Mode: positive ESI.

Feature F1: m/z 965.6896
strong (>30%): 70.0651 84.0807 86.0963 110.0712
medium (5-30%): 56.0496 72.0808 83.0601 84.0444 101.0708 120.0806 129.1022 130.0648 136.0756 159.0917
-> Small ions: 159.0917 C10H11N2+, 136.0756 C8H10NO+, 130.0648 C9H8N+, 129.1022 C6H13N2O+, 120.0806 C8H10N+, 110.0712 C5H8N3+, 101.0708 C4H9N2O+, 86.0963 C5H12N+, 84.0807 C5H10N+, 84.0444 C4H6NO+, 83.0601 C4H7N2+, 72.0808 C4H10N+, 70.0651 C4H8N+, 56.0496 C3H6N+. Possible markers: 159.0917 (tryptophan immonium), 136.0756 (tyrosine immonium), 120.0806 (phenylalanine immonium). Observed at 5.0 min.

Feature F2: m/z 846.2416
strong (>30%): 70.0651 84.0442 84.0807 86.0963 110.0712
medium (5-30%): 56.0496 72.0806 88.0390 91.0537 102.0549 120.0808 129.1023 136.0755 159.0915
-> Best ion formula, uncertain: C37H45NNaO20+. This ion alone may not settle the call. Observed at 5.1 min.
Assigned peaks: 56.0496: C3H6N+ | 70.0651: C4H8N+ | 72.0806: C4H10N+ | 84.0442: C4H6NO+ | 84.0807: C5H10N+ | 86.0963: C5H12N+ | 88.0390: C3H6NO2+ | 91.0537: C7H7+ | 102.0549: C4H8NO2+ | 120.0808: C8H10N+ | 136.0755: C8H10NO+

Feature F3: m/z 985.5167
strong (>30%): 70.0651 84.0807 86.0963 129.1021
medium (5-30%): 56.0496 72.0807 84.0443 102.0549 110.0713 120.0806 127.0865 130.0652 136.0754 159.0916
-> Small ions: 159.0916 C10H11N2+, 136.0754 C8H10NO+, 130.0652 C9H8N+, 129.1021 C6H13N2O+, 127.0865 C6H11N2O+, 120.0806 C8H10N+, 110.0713 C5H8N3+, 102.0549 C4H8NO2+, 86.0963 C5H12N+, 84.0807 C5H10N+, 84.0443 C4H6NO+, 72.0807 C4H10N+, 70.0651 C4H8N+, 56.0496 C3H6N+. Possible markers: 120.0806 (phenylalanine immonium), 110.0713 (histidine immonium), 86.0963 (leucine or isoleucine immonium). Observed at 5.0 min.

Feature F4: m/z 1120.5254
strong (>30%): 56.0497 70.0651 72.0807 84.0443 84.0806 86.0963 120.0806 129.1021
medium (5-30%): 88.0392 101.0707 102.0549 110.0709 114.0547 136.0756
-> Small ions: 136.0756 C8H10NO+, 129.1021 C6H13N2O+, 120.0806 C8H10N+, 114.0547 C5H8NO2+, 110.0709 C5H8N3+, 102.0549 C4H8NO2+, 101.0707 C4H9N2O+, 88.0392 C3H6NO2+, 86.0963 C5H12N+, 84.0806 C5H10N+, 84.0443 C4H6NO+, 72.0807 C4H10N+, 70.0651 C4H8N+, 56.0497 C3H6N+. Possible markers: 136.0756 (tyrosine immonium), 120.0806 (phenylalanine immonium), 86.0963 (leucine or isoleucine immonium). Observed at 5.2 min.

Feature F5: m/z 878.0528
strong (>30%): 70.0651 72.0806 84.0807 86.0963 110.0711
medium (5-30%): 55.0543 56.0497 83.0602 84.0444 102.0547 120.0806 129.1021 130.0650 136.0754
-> Small ions: 136.0754 C8H10NO+, 130.0650 C9H8N+, 129.1021 C6H13N2O+, 120.0806 C8H10N+, 110.0711 C5H8N3+, 102.0547 C4H8NO2+, 86.0963 C5H12N+, 84.0807 C5H10N+, 84.0444 C4H6NO+, 83.0602 C4H7N2+, 72.0806 C4H10N+, 70.0651 C4H8N+, 56.0497 C3H6N+, 55.0543 C4H7+. Possible markers: 130.0650 (indole methylene), 120.0806 (phenylalanine immonium), 110.0711 (histidine immonium). Observed at 5.1 min.

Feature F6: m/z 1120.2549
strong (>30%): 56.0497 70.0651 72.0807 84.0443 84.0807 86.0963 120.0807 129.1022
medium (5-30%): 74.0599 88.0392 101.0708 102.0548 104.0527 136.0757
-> Small ions: 136.0757 C8H10NO+, 129.1022 C6H13N2O+, 120.0807 C8H10N+, 102.0548 C4H8NO2+, 101.0708 C4H9N2O+, 88.0392 C3H6NO2+, 86.0963 C5H12N+, 84.0807 C5H10N+, 84.0443 C4H6NO+, 74.0599 C3H8NO+, 72.0807 C4H10N+, 70.0651 C4H8N+, 56.0497 C3H6N+. Possible markers: 136.0757 (tyrosine immonium), 120.0807 (phenylalanine immonium), 86.0963 (leucine or isoleucine immonium). Observed at 5.2 min.

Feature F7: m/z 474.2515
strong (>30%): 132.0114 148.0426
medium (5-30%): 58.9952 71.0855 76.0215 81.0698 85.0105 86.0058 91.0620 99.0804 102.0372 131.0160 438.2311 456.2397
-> Likely formula C23H39NO7S ([M+H]+, ion C23H40NO7S+). Observed at 5.0 min.
Assigned peaks: 58.9952: C2H3S+ | 71.0855: C5H11+ | 76.0215: C2H6NS+ | 81.0698: C6H9+ | 85.0105: C4H5S+ | 86.0058: C3H4NS+ | 99.0804: C6H11O+ | 102.0372: C4H8NS+ | 131.0160: C5H7O2S+ | 132.0114: C4H6NO2S+ | 148.0426: C5H10NO2S+ | 438.2311: C23H36NO5S+ (2 H2O lost) | 456.2397: C23H38NO6S+ (H2O lost)

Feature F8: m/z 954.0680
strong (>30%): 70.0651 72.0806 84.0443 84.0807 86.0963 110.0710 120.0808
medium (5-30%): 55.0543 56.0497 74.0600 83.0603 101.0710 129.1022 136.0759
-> Small ions: 136.0759 C8H10NO+, 129.1022 C6H13N2O+, 120.0808 C8H10N+, 110.0710 C5H8N3+, 101.0710 C4H9N2O+, 86.0963 C5H12N+, 84.0807 C5H10N+, 84.0443 C4H6NO+, 83.0603 C4H7N2+, 74.0600 C3H8NO+, 72.0806 C4H10N+, 70.0651 C4H8N+, 56.0497 C3H6N+, 55.0543 C4H7+. Possible markers: 136.0759 (tyrosine immonium), 120.0808 (phenylalanine immonium), 110.0710 (histidine immonium). Observed at 5.1 min.

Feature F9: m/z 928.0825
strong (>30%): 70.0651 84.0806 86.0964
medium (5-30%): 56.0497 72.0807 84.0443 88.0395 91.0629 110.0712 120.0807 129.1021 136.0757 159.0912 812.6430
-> Small ions: 159.0912 C10H11N2+, 136.0757 C8H10NO+, 129.1021 C6H13N2O+, 120.0807 C8H10N+, 110.0712 C5H8N3+, 88.0395 C3H6NO2+, 86.0964 C5H12N+, 84.0806 C5H10N+, 84.0443 C4H6NO+, 72.0807 C4H10N+, 70.0651 C4H8N+, 56.0497 C3H6N+. Possible markers: 136.0757 (tyrosine immonium), 120.0807 (phenylalanine immonium), 110.0712 (histidine immonium). Observed at 5.1 min.

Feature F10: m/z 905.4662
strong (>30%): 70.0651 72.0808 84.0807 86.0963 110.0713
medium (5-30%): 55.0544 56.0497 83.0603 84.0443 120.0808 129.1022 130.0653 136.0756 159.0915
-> Small ions: 159.0915 C10H11N2+, 136.0756 C8H10NO+, 130.0653 C9H8N+, 129.1022 C6H13N2O+, 120.0808 C8H10N+, 110.0713 C5H8N3+, 86.0963 C5H12N+, 84.0807 C5H10N+, 84.0443 C4H6NO+, 83.0603 C4H7N2+, 72.0808 C4H10N+, 70.0651 C4H8N+, 56.0497 C3H6N+, 55.0544 C4H7+. Possible markers: 136.0756 (tyrosine immonium), 120.0808 (phenylalanine immonium), 110.0713 (histidine immonium). Observed at 5.0 min.

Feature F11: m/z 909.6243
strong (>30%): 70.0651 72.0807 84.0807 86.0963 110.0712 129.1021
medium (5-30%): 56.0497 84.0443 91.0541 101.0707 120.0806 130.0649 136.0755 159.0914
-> Small ions: 159.0914 C10H11N2+, 136.0755 C8H10NO+, 130.0649 C9H8N+, 129.1021 C6H13N2O+, 120.0806 C8H10N+, 110.0712 C5H8N3+, 101.0707 C4H9N2O+, 91.0541 C7H7+, 86.0963 C5H12N+, 84.0807 C5H10N+, 84.0443 C4H6NO+, 72.0807 C4H10N+, 70.0651 C4H8N+, 56.0497 C3H6N+. Possible markers: 136.0755 (tyrosine immonium), 120.0806 (phenylalanine immonium), 110.0712 (histidine immonium). Observed at 5.0 min.

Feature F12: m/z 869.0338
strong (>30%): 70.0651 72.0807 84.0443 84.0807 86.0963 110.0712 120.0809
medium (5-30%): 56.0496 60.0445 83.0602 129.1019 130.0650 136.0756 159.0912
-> Small ions: 159.0912 C10H11N2+, 136.0756 C8H10NO+, 130.0650 C9H8N+, 129.1019 C6H13N2O+, 120.0809 C8H10N+, 110.0712 C5H8N3+, 86.0963 C5H12N+, 84.0807 C5H10N+, 84.0443 C4H6NO+, 83.0602 C4H7N2+, 72.0807 C4H10N+, 70.0651 C4H8N+, 60.0445 C2H6NO+, 56.0496 C3H6N+. Possible markers: 136.0756 (tyrosine immonium), 120.0809 (phenylalanine immonium), 110.0712 (histidine immonium). Observed at 5.1 min.

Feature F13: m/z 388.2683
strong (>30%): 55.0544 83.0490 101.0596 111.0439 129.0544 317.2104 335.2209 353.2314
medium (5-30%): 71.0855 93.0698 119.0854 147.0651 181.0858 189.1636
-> Tentatively 6-keto-PGF1a, CCCCCC(O)C=CC1C(O)CC(O)C1CC(=O)CCCCC(=O)O (C20H34O6, [M+NH4]+). Observed at 5.1 min.
Possible structures for C20H34O6 [M+NH4]+ (probability): 6-keto-PGF1a, CCCCCC(O)C=CC1C(O)CC(O)C1CC(=O)CCCCC(=O)O (0.61) | CCCCCC(O)C=CC1C(O)CC2OC(C(O)CCCC(=O)O)CC21 (0.05) | CCCCCC=CCC(O)C=CC(O)C1CC(O)C(CCCC(=O)O)O1 (0.04) | something else (0.30)
Assigned peaks: 55.0544: C4H7+ | 71.0855: C5H11+ | 83.0490: C5H7O+ | 93.0698: C7H9+ | 101.0596: C5H9O2+ | 111.0439: C6H7O2+ | 119.0854: C9H11+ | 129.0544: C6H9O3+ | 147.0651: C6H11O4+ | 181.0858: C10H13O3+ | 189.1636: C14H21+ (C6H17NO6 lost) | 317.2104: C20H29O3+ (H9NO3 lost) | 335.2209: C20H31O4+ (2 H2O + NH3 lost) | 353.2314: C20H33O5+ (H2O + NH3 lost)

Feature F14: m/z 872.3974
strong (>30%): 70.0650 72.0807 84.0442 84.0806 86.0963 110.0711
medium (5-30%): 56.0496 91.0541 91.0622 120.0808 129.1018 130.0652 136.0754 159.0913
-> Best ion formula, uncertain: C43H59KN7O10+. This ion alone may not settle the call. Observed at 5.1 min.
Assigned peaks: 56.0496: C3H6N+ | 70.0650: C4H8N+ | 72.0807: C4H10N+ | 84.0442: C4H6NO+ | 84.0806: C5H10N+ | 86.0963: C5H12N+ | 91.0541: C7H7+ | 110.0711: C5H8N3+ | 120.0808: C8H10N+ | 129.1018: C6H13N2O+ | 130.0652: C9H8N+ | 136.0754: C8H10NO+ | 159.0913: C10H11N2+

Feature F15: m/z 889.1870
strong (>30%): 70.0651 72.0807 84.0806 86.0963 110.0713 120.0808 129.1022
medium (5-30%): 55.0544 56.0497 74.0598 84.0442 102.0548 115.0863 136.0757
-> Small ions: 136.0757 C8H10NO+, 129.1022 C6H13N2O+, 120.0808 C8H10N+, 115.0863 C5H11N2O+, 110.0713 C5H8N3+, 102.0548 C4H8NO2+, 86.0963 C5H12N+, 84.0806 C5H10N+, 84.0442 C4H6NO+, 74.0598 C3H8NO+, 72.0807 C4H10N+, 70.0651 C4H8N+, 56.0497 C3H6N+, 55.0544 C4H7+. Possible markers: 136.0757 (tyrosine immonium), 120.0808 (phenylalanine immonium), 110.0713 (histidine immonium). Observed at 5.0 min.

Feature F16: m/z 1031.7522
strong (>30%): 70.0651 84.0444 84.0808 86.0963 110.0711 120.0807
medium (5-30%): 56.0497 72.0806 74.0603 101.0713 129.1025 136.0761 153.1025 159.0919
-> Small ions: 159.0919 C10H11N2+, 153.1025 C8H13N2O+, 136.0761 C8H10NO+, 129.1025 C6H13N2O+, 120.0807 C8H10N+, 110.0711 C5H8N3+, 101.0713 C4H9N2O+, 86.0963 C5H12N+, 84.0808 C5H10N+, 84.0444 C4H6NO+, 74.0603 C3H8NO+, 72.0806 C4H10N+, 70.0651 C4H8N+, 56.0497 C3H6N+. Possible markers: 120.0807 (phenylalanine immonium), 110.0711 (histidine immonium), 86.0963 (leucine or isoleucine immonium). Observed at 5.1 min.

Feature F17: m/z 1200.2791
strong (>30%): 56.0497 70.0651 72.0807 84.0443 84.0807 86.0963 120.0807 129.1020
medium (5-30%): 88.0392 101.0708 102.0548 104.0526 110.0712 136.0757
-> Small ions: 136.0757 C8H10NO+, 129.1020 C6H13N2O+, 120.0807 C8H10N+, 110.0712 C5H8N3+, 102.0548 C4H8NO2+, 101.0708 C4H9N2O+, 88.0392 C3H6NO2+, 86.0963 C5H12N+, 84.0807 C5H10N+, 84.0443 C4H6NO+, 72.0807 C4H10N+, 70.0651 C4H8N+, 56.0497 C3H6N+. Possible markers: 136.0757 (tyrosine immonium), 120.0807 (phenylalanine immonium), 110.0712 (histidine immonium). Observed at 5.1 min.

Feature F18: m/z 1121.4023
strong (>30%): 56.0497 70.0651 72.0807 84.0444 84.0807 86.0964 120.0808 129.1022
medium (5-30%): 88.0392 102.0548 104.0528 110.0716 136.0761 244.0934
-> Small ions: 136.0761 C8H10NO+, 129.1022 C6H13N2O+, 120.0808 C8H10N+, 102.0548 C4H8NO2+, 88.0392 C3H6NO2+, 86.0964 C5H12N+, 84.0807 C5H10N+, 84.0444 C4H6NO+, 72.0807 C4H10N+, 70.0651 C4H8N+, 56.0497 C3H6N+. Possible markers: 136.0761 (tyrosine immonium), 120.0808 (phenylalanine immonium), 86.0964 (leucine or isoleucine immonium). Observed at 5.2 min.

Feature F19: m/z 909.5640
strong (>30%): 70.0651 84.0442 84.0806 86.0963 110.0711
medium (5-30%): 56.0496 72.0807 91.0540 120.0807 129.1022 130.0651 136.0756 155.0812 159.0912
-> Tentatively the lipid CAR 16:2;O3 (C23H41NO7, [2M+Na]+). This ion alone may not settle the call. Observed at 5.1 min.
Assigned peaks: 56.0496: C3H6N+ | 70.0651: C4H8N+ | 72.0807: C4H10N+ | 84.0442: C4H6NO+ | 84.0806: C5H10N+ | 86.0963: C5H12N+ | 91.0540: C7H7+ | 120.0807: C8H10N+ | 129.1022: C6H13N2O+ | 130.0651: C9H8N+ | 136.0756: C8H10NO+ | 155.0812: C7H11N2O2+ | 159.0912: C10H11N2+

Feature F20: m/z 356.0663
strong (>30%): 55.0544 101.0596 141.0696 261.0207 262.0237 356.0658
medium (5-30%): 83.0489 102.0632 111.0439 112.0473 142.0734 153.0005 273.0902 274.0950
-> Small ions: 141.0696 C11H9+, 111.0439 C6H7O2+, 101.0596 C5H9O2+, 83.0489 C5H7O+, 55.0544 C4H7+. Observed at 5.1 min.

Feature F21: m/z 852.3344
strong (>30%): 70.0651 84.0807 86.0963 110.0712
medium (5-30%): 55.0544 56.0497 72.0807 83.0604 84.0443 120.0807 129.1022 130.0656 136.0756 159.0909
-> Small ions: 159.0909 C10H11N2+, 136.0756 C8H10NO+, 130.0656 C9H8N+, 129.1022 C6H13N2O+, 120.0807 C8H10N+, 110.0712 C5H8N3+, 86.0963 C5H12N+, 84.0807 C5H10N+, 84.0443 C4H6NO+, 83.0604 C4H7N2+, 72.0807 C4H10N+, 70.0651 C4H8N+, 56.0497 C3H6N+, 55.0544 C4H7+. Possible markers: 136.0756 (tyrosine immonium), 120.0807 (phenylalanine immonium), 110.0712 (histidine immonium). Observed at 5.0 min.

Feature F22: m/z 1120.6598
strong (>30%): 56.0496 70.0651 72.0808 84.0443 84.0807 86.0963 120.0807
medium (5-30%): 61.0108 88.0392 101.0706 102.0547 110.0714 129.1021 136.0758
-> Small ions: 136.0758 C8H10NO+, 129.1021 C6H13N2O+, 120.0807 C8H10N+, 110.0714 C5H8N3+, 102.0547 C4H8NO2+, 101.0706 C4H9N2O+, 88.0392 C3H6NO2+, 86.0963 C5H12N+, 84.0807 C5H10N+, 84.0443 C4H6NO+, 72.0808 C4H10N+, 70.0651 C4H8N+, 56.0496 C3H6N+. Possible markers: 136.0758 (tyrosine immonium), 120.0807 (phenylalanine immonium), 86.0963 (leucine or isoleucine immonium). Observed at 5.2 min.

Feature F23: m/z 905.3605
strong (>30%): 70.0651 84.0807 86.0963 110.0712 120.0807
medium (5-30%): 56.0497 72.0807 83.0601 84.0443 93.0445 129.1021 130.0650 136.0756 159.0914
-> Small ions: 159.0914 C10H11N2+, 136.0756 C8H10NO+, 130.0650 C9H8N+, 129.1021 C6H13N2O+, 120.0807 C8H10N+, 110.0712 C5H8N3+, 93.0445 C5H5N2+, 86.0963 C5H12N+, 84.0807 C5H10N+, 84.0443 C4H6NO+, 83.0601 C4H7N2+, 72.0807 C4H10N+, 70.0651 C4H8N+, 56.0497 C3H6N+. Possible markers: 120.0807 (phenylalanine immonium), 110.0712 (histidine immonium), 86.0963 (leucine or isoleucine immonium). Observed at 5.0 min.

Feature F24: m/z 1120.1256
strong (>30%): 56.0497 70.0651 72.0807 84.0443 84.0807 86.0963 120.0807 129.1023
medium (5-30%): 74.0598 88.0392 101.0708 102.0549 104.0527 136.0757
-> Small ions: 136.0757 C8H10NO+, 129.1023 C6H13N2O+, 120.0807 C8H10N+, 102.0549 C4H8NO2+, 101.0708 C4H9N2O+, 88.0392 C3H6NO2+, 86.0963 C5H12N+, 84.0807 C5H10N+, 84.0443 C4H6NO+, 74.0598 C3H8NO+, 72.0807 C4H10N+, 70.0651 C4H8N+, 56.0497 C3H6N+. Possible markers: 136.0757 (tyrosine immonium), 120.0807 (phenylalanine immonium), 86.0963 (leucine or isoleucine immonium). Observed at 5.1 min.

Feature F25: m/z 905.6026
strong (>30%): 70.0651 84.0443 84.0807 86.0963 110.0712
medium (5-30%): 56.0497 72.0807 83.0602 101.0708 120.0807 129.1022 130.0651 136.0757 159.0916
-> Small ions: 159.0916 C10H11N2+, 136.0757 C8H10NO+, 130.0651 C9H8N+, 129.1022 C6H13N2O+, 120.0807 C8H10N+, 110.0712 C5H8N3+, 101.0708 C4H9N2O+, 86.0963 C5H12N+, 84.0807 C5H10N+, 84.0443 C4H6NO+, 83.0602 C4H7N2+, 72.0807 C4H10N+, 70.0651 C4H8N+, 56.0497 C3H6N+. Possible markers: 136.0757 (tyrosine immonium), 120.0807 (phenylalanine immonium), 110.0712 (histidine immonium). Observed at 5.0 min.

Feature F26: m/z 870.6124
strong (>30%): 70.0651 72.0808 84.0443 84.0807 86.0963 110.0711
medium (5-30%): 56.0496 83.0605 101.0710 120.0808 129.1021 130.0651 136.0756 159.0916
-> Small ions: 159.0916 C10H11N2+, 136.0756 C8H10NO+, 130.0651 C9H8N+, 129.1021 C6H13N2O+, 120.0808 C8H10N+, 110.0711 C5H8N3+, 101.0710 C4H9N2O+, 86.0963 C5H12N+, 84.0807 C5H10N+, 84.0443 C4H6NO+, 83.0605 C4H7N2+, 72.0808 C4H10N+, 70.0651 C4H8N+, 56.0496 C3H6N+. Possible markers: 136.0756 (tyrosine immonium), 120.0808 (phenylalanine immonium), 110.0711 (histidine immonium). Observed at 5.1 min.

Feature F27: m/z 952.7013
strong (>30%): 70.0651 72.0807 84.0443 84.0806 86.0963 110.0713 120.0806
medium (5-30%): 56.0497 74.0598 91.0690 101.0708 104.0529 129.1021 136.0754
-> Small ions: 136.0754 C8H10NO+, 129.1021 C6H13N2O+, 120.0806 C8H10N+, 110.0713 C5H8N3+, 101.0708 C4H9N2O+, 86.0963 C5H12N+, 84.0806 C5H10N+, 84.0443 C4H6NO+, 74.0598 C3H8NO+, 72.0807 C4H10N+, 70.0651 C4H8N+, 56.0497 C3H6N+. Possible markers: 120.0806 (phenylalanine immonium), 110.0713 (histidine immonium), 86.0963 (leucine or isoleucine immonium). Observed at 5.1 min.

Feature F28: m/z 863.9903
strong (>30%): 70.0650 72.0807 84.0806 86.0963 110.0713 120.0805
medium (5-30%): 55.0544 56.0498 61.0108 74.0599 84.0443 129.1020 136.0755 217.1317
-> Small ions: 136.0755 C8H10NO+, 129.1020 C6H13N2O+, 120.0805 C8H10N+, 110.0713 C5H8N3+, 86.0963 C5H12N+, 84.0806 C5H10N+, 84.0443 C4H6NO+, 74.0599 C3H8NO+, 72.0807 C4H10N+, 70.0650 C4H8N+, 56.0498 C3H6N+, 55.0544 C4H7+. Possible markers: 120.0805 (phenylalanine immonium), 110.0713 (histidine immonium), 86.0963 (leucine or isoleucine immonium). Observed at 5.1 min.

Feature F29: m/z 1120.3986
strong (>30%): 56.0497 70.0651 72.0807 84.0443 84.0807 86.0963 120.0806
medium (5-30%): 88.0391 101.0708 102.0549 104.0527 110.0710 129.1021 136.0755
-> Small ions: 136.0755 C8H10NO+, 129.1021 C6H13N2O+, 120.0806 C8H10N+, 110.0710 C5H8N3+, 102.0549 C4H8NO2+, 101.0708 C4H9N2O+, 88.0391 C3H6NO2+, 86.0963 C5H12N+, 84.0807 C5H10N+, 84.0443 C4H6NO+, 72.0807 C4H10N+, 70.0651 C4H8N+, 56.0497 C3H6N+. Possible markers: 136.0755 (tyrosine immonium), 120.0806 (phenylalanine immonium), 110.0710 (histidine immonium). Observed at 5.2 min.

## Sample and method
Organism or sample type: Mus musculus
MS platform: Q Exactive
Sample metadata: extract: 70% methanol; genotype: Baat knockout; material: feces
Data set: BAAT knockout mouse metabolome
Keywords: Mouse, bile acid, BAAT
MassIVE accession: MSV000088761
